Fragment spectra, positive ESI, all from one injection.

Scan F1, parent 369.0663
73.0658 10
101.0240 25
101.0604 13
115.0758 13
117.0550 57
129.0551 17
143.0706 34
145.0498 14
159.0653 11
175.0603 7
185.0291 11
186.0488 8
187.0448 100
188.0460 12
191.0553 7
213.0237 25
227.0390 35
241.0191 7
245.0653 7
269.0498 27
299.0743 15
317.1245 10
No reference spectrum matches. No formula scored well. Fragments with one fitting formula: 129.0551 C6H9O3+, 117.0550 C5H9O3+, 115.0758 C6H11O2+, 101.0604 C5H9O2+, 101.0240 C4H5O3+, 73.0658 C4H9O+. RT = 3.4 min

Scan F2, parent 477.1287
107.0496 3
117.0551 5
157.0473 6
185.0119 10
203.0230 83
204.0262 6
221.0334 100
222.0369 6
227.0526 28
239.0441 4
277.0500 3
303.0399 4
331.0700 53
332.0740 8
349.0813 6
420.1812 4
Reads as metal adduct ion. RT = 3.4 min

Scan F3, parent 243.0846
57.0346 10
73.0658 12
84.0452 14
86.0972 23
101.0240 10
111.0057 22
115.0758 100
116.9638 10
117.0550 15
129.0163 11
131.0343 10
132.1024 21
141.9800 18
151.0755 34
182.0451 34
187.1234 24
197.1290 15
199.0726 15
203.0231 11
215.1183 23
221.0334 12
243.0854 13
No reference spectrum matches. No formula scored well. Fragments with one fitting formula: 117.0550 C5H9O3+, 115.0758 C6H11O2+, 101.0240 C4H5O3+, 84.0452 C4H6NO+, 73.0658 C4H9O+. RT = 3.4 min

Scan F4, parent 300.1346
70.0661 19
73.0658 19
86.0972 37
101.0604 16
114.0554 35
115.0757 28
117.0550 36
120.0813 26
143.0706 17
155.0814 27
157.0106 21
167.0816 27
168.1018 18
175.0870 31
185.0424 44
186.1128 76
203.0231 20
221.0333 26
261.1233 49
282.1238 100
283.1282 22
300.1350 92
Likely formula C16H17N3O3 ([M+H]+, ion C16H18N3O3+). RT = 3.4 min.
Peak assignments: 70.0661 C4H8N+ | 73.0658 C4H9O+ | 86.0972 C5H12N+ | 101.0604 C5H9O2+ (loss of C11H9N3O) | 114.0554 C5H8NO2+ (loss of C11H10N2O) | 115.0757 C6H11O2+ (loss of C10H7N3O) | 117.0550 C5H9O3+ (loss of C11H9N3) | 120.0813 C8H10N+ (loss of C8H8N2O3) | 155.0814 C7H11N2O2+ (loss of C9H7NO) | 167.0816 C8H11N2O2+ (loss of C8H7NO) | 168.1018 C9H14NO2+ (loss of C7H4N2O) | 175.0870 C10H11N2O+ (loss of C6H7NO2) | 261.1233 C14H17N2O3+ (loss of C2HN) | 282.1238 C16H16N3O2+ (loss of H2O) | 300.1350 C16H18N3O3+ precursor
Structure candidates for C16H17N3O3 [M+H]+, most likely first: 43% O=C1C2CC3(O)c4ccccc4NC3N2C(=O)C2CCCN12 | 57% none of these

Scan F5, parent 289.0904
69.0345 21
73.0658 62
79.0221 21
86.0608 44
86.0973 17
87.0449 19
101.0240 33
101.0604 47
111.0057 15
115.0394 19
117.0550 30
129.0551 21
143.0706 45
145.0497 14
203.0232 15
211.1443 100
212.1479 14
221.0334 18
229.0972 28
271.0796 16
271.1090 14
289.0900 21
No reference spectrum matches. No formula scored well. Fragments with one fitting formula: 129.0551 C6H9O3+, 117.0550 C5H9O3+, 115.0394 C5H7O3+, 101.0604 C5H9O2+, 101.0240 C4H5O3+, 87.0449 C4H7O2+, 86.0973 C5H12N+, 86.0608 C4H8NO+, 73.0658 C4H9O+. Possible markers: 86.0973 (leucine or isoleucine immonium). RT = 3.4 min

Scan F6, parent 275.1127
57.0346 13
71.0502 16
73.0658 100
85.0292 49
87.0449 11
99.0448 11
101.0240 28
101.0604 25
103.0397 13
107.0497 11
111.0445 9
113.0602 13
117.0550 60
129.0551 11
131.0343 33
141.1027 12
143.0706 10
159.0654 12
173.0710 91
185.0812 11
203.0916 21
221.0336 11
Best ion formula, uncertain: C12H19O7+. This scan alone may not settle the call. RT = 3.4 min.
Peak assignments: 57.0346 C3H5O+ | 71.0502 C4H7O+ | 73.0658 C4H9O+ | 85.0292 C4H5O2+ (loss of C8H14O5) | 87.0449 C4H7O2+ (loss of C8H12O5) | 99.0448 C5H7O2+ (loss of C7H12O5) | 101.0240 C4H5O3+ (loss of C8H14O4) | 101.0604 C5H9O2+ (loss of C7H10O5) | 103.0397 C4H7O3+ (loss of C8H12O4) | 107.0497 C7H7O+ (loss of C5H12O6) | 111.0445 C6H7O2+ (loss of C6H12O5) | 113.0602 C6H9O2+ (loss of C6H10O5) | 117.0550 C5H9O3+ (loss of C7H10O4) | 129.0551 C6H9O3+ (loss of C6H10O4) | 131.0343 C5H7O4+ (loss of C7H12O3) | 159.0654 C7H11O4+ (loss of C5H8O3) | 185.0812 C9H13O4+ (loss of C3H6O3) | 203.0916 C9H15O5+ (loss of C3H4O2)

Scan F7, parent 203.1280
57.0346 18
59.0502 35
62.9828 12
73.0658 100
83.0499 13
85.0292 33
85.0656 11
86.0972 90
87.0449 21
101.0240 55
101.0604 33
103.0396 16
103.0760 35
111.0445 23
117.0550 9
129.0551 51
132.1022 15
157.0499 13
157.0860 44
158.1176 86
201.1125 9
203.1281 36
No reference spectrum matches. No formula scored well. Mass differences fit C2H6O to 157.0860. Fragments with one fitting formula: 132.1022 C6H14NO2+, 129.0551 C6H9O3+, 117.0550 C5H9O3+, 103.0760 C5H11O2+, 103.0396 C4H7O3+, 101.0604 C5H9O2+, 101.0240 C4H5O3+, 87.0449 C4H7O2+, 86.0972 C5H12N+, 85.0656 C5H9O+, 85.0292 C4H5O2+, 83.0499 C5H7O+, 73.0658 C4H9O+. Possible markers: 86.0972 (leucine or isoleucine immonium). RT = 3.4 min

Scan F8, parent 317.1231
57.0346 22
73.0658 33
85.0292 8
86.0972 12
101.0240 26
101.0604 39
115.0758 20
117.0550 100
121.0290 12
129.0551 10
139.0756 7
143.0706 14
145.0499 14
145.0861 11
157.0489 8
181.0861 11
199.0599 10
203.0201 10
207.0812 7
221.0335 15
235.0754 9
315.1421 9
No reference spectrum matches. No formula scored well. Fragments with one fitting formula: 129.0551 C6H9O3+, 117.0550 C5H9O3+, 115.0758 C6H11O2+, 101.0604 C5H9O2+, 101.0240 C4H5O3+, 86.0972 C5H12N+, 85.0292 C4H5O2+, 73.0658 C4H9O+. RT = 3.4 min

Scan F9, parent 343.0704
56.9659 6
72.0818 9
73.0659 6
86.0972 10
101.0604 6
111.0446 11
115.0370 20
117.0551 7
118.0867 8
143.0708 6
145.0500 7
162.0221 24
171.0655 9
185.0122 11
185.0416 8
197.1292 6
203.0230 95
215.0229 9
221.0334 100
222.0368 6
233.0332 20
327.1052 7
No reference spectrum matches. Candidate ion formulas, none certain: C12H15N4O6S+, score 0.46. Fragments with one fitting formula: 118.0867 C5H12NO2+, 117.0551 C5H9O3+, 111.0446 C6H7O2+, 101.0604 C5H9O2+, 86.0972 C5H12N+. RT = 3.4 min

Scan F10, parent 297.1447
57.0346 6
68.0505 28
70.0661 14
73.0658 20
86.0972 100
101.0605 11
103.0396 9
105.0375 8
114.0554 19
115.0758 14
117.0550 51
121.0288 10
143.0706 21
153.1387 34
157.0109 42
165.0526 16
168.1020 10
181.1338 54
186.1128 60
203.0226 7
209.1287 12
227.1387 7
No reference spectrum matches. Candidate ion formulas, none certain: C14H21N2O5+, score 0.16. Mass differences fit C5H7NO3 to 168.1020. Fragments with one fitting formula: 153.1387 C9H17N2+, 117.0550 C5H9O3+, 115.0758 C6H11O2+, 114.0554 C5H8NO2+, 103.0396 C4H7O3+, 101.0605 C5H9O2+, 86.0972 C5H12N+, 73.0658 C4H9O+. Possible markers: 86.0972 (leucine or isoleucine immonium). RT = 3.4 min

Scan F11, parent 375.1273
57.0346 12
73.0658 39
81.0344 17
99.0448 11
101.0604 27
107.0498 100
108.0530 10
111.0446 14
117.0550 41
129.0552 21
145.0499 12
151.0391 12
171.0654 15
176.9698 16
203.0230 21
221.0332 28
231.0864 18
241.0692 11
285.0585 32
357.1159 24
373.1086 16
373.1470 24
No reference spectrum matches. Candidate ion formulas, none certain: C14H24NaO10+, score 0.23. Fragments with one fitting formula: 129.0552 C6H9O3+, 117.0550 C5H9O3+, 111.0446 C6H7O2+, 107.0498 C7H7O+, 101.0604 C5H9O2+, 99.0448 C5H7O2+, 81.0344 C5H5O+, 73.0658 C4H9O+. RT = 3.5 min

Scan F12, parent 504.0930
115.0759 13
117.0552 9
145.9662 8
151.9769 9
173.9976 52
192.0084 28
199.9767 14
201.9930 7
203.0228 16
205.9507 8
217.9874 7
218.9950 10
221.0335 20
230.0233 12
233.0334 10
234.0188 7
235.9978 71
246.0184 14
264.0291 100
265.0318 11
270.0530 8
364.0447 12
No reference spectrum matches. No formula scored well. Fragments with one fitting formula: 117.0552 C5H9O3+, 115.0759 C6H11O2+. RT = 3.5 min

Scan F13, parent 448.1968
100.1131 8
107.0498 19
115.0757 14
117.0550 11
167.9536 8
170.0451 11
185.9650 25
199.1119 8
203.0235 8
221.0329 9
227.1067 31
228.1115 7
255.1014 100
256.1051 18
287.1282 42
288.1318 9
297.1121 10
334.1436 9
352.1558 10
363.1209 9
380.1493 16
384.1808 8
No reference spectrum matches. No formula scored well. Fragments with one fitting formula: 117.0550 C5H9O3+, 115.0757 C6H11O2+, 107.0498 C7H7O+, 100.1131 C6H14N+. RT = 3.5 min

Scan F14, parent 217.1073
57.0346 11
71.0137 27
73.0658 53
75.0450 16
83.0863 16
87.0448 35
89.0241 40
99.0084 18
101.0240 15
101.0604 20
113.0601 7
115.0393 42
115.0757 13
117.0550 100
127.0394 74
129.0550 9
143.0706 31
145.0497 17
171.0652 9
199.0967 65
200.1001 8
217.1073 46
Best ion formula, uncertain: C10H17O5+. This spectrum alone may not be enough to confirm it. RT = 3.5 min.
Peak assignments: 57.0346 C3H5O+ (loss of C7H12O4) | 71.0137 C3H3O2+ (loss of C7H14O3) | 73.0658 C4H9O+ (loss of C6H8O4) | 75.0450 C3H7O2+ (loss of C7H10O3) | 83.0863 C6H11+ (loss of C4H6O5) | 87.0448 C4H7O2+ (loss of C6H10O3) | 89.0241 C3H5O3+ (loss of C7H12O2) | 99.0084 C4H3O3+ (loss of C6H14O2) | 101.0240 C4H5O3+ (loss of C6H12O2) | 101.0604 C5H9O2+ (loss of C5H8O3) | 113.0601 C6H9O2+ (loss of C4H8O3) | 115.0393 C5H7O3+ (loss of C5H10O2) | 115.0757 C6H11O2+ (loss of C4H6O3) | 117.0550 C5H9O3+ (loss of C5H8O2) | 127.0394 C6H7O3+ (loss of C4H10O2) | 129.0550 C6H9O3+ (loss of C4H8O2) | 145.0497 C6H9O4+ (loss of C4H8O) | 171.0652 C8H11O4+ (loss of C2H6O) | 199.0967 C10H15O4+ (loss of H2O) | 217.1073 C10H17O5+ precursor

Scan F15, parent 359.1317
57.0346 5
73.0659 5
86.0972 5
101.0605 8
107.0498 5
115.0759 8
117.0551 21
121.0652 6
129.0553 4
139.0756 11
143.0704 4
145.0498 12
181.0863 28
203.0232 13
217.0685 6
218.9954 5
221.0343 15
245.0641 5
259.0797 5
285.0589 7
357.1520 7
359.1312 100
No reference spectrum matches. No formula scored well. Fragments with one fitting formula: 129.0553 C6H9O3+, 121.0652 C8H9O+, 117.0551 C5H9O3+, 115.0759 C6H11O2+, 107.0498 C7H7O+, 101.0605 C5H9O2+, 86.0972 C5H12N+. Possible markers: 86.0972 (leucine or isoleucine immonium). RT = 3.5 min

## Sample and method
Source: Fusarium fujikuroi
Mass spectrometer: Q Exactive
Sample: treatment: unconditioned medium control; material: culture extract; medium: high-nitrogen ICI medium (60 mM NH4NO3)
Project: Fusarium
MassIVE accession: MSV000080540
